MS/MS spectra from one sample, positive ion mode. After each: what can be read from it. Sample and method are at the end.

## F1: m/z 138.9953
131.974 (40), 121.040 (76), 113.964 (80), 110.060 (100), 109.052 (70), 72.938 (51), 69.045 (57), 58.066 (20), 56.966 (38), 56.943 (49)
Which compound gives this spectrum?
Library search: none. No confident formula. tR 2203 s.

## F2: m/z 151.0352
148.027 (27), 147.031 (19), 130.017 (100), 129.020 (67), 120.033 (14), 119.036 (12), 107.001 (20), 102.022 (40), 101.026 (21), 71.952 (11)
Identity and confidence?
Reads as magnesium adduct ion (MgC5H7N2O2+). A better scan would help confirm this. tR 2204 s.

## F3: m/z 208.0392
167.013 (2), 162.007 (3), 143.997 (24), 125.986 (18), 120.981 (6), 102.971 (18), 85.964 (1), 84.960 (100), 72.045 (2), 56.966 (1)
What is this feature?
Reads as calcium adduct ion (CaC7H10N3O2+). tR 2206 s.

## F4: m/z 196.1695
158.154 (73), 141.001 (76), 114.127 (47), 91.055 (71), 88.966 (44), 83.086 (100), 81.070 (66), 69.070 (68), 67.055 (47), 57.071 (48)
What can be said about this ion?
Ion formula C12H22NO+; adduct and structure open. Likely class: Benzene and substituted derivatives. tR 2206 s.
Possible structures (probability): 0.30 4-Methyl-1-phenyl-2-pentanol, CC(C)CC(O)Cc1ccccc1 as [M+NH4]+; 0.03 N-prop-2-ynylnonanamide, C#CCNC(=O)CCCCCCCC as [M+H]+; 0.67 none of these
Peaks: 158.154 C9H20NO+ (loss of C3H2); 114.127 C7H16N+ (loss of C5H6O); 91.055 C7H7+; 83.086 C6H11+; 81.070 C6H9+; 69.070 C5H9+; 67.055 C5H7+; 57.071 C4H9+

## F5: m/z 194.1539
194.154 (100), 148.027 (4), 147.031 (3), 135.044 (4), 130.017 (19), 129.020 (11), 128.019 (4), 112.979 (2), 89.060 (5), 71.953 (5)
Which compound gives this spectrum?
Ion formula probably C12H20NO+. The call may need more than this one scan. tR 2207 s.

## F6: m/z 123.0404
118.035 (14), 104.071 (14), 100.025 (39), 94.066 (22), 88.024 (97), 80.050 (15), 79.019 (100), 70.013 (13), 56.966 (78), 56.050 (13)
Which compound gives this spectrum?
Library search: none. No confident formula. tR 2208 s.

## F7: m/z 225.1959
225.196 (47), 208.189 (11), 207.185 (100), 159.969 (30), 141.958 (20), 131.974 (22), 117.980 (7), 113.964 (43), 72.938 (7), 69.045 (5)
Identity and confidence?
Likely formula C13H24N2O ([M+H]+, ion C13H25N2O+). tR 2208 s.

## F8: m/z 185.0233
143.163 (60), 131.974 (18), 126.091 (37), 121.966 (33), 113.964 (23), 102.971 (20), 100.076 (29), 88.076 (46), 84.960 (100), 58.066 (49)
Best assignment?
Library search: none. No confident formula. tR 2208 s.

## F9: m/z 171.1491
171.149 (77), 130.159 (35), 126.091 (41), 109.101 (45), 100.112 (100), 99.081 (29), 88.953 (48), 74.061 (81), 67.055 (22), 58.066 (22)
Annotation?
Likely formula C9H18N2O ([M+H]+, ion C9H19N2O+). tR 2210 s.
Peaks: 171.149 C9H19N2O+ precursor; 126.091 C7H12NO+ (loss of C2H7N); 109.101 C8H13+ (loss of CH6N2O); 100.112 C6H14N+ (loss of C3H5NO); 99.081 C6H11O+ (loss of C3H8N2); 74.061 C3H8NO+ (loss of C6H11N); 67.055 C5H7+; 58.066 C3H8N+

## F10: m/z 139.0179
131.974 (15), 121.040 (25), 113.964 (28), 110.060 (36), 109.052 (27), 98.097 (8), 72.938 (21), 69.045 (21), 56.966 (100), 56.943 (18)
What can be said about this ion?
Likely inorganic or metal-containing ion. tR 2212 s.

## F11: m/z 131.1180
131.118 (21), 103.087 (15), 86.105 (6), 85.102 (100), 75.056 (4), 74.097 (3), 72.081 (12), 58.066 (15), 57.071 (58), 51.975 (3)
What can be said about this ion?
Likely formula C6H14N2O ([M+H]+, ion C6H15N2O+). tR 2217 s.
Possible structures for C6H14N2O [M+H]+ (probability): 0.31 N-butyl-N-ethylnitrous amide, CCCCN(CC)N=O; 0.69 none of these
Peaks: 131.118 C6H15N2O+ precursor; 103.087 C4H11N2O+ (loss of C2H4); 72.081 C4H10N+ (loss of C2H5NO); 58.066 C3H8N+ (loss of C3H7NO); 57.071 C4H9+ (loss of C2H6N2O)

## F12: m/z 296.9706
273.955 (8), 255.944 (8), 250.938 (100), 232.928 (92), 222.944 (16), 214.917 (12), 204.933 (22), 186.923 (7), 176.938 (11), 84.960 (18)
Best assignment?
Likely inorganic or metal-containing ion. tR 2219 s.

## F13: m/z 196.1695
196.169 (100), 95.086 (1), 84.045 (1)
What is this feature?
Ion formula C12H22NO+; adduct and structure open. tR 2226 s.
Peaks: 196.169 C12H22NO+ precursor; 95.086 C7H11+; 84.045 C4H6NO+

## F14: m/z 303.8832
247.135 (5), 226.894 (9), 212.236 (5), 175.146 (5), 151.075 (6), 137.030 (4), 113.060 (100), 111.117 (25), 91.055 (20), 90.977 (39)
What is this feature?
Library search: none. No confident formula. tR 2229 s.

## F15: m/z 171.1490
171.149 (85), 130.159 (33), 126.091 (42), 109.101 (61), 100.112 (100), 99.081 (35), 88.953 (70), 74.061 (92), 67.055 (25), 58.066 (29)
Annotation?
Likely formula C9H18N2O ([M+H]+, ion C9H19N2O+). tR 2230 s.
Peaks: 171.149 C9H19N2O+ precursor; 126.091 C7H12NO+ (loss of C2H7N); 109.101 C8H13+ (loss of CH6N2O); 100.112 C6H14N+ (loss of C3H5NO); 99.081 C6H11O+ (loss of C3H8N2); 74.061 C3H8NO+ (loss of C6H11N); 67.055 C5H7+; 58.066 C3H8N+

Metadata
Study organism: Water
Material: drinking water passive sampler extract
Method: in-house method, reversed-phase LC-HRMS
